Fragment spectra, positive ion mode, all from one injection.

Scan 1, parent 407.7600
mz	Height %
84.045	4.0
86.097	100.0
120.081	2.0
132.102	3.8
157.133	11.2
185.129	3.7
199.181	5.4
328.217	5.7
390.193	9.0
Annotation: By mass alone: 157.133 C8H17N2O+, 86.097 C5H12N+. No formula scored well. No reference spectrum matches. Eluted at 3.9 min.

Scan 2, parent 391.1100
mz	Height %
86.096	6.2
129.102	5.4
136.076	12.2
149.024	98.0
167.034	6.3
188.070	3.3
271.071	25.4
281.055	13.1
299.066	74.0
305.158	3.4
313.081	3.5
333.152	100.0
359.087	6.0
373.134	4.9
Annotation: By mass alone: 136.076 C8H10NO+, 129.102 C6H13N2O+, 86.096 C5H12N+. No formula scored well. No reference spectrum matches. Eluted at 4.1 min.

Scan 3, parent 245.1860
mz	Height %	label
86.097	41.5	C5H12N+
97.065	9.1	C6H9O+
107.086	8.0	C8H11+
109.065	7.8	C7H9O+
111.044	8.8	C6H7O2+
115.076	8.2	C6H11O2+
121.102	5.2	C9H13+
127.039	4.9	C6H7O3+
146.118	100.0	C7H16NO2+ (C5H9NO lost)
149.096	6.3	C10H13O+ (C2H12N2O2 lost)
167.107	8.1	C10H15O2+ (C2H10N2O lost)
177.091	6.5
185.165	4.6	C10H21N2O+ (C2H4O2 lost)
245.188	9.4	C12H25N2O3+ (precursor)
Annotation: Best ion formula, uncertain: C12H25N2O3+. This ion alone may not settle the call. (p = 0.82). Eluted at 4.2 min.

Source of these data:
Organism or sample type: Pseudo-nitzschia galaxiae
Instrument: Q-Exactive
This injection: extract: unfiltered; material: culture dissolved organic matter
Study: Pseudonitzschia Metabolomes
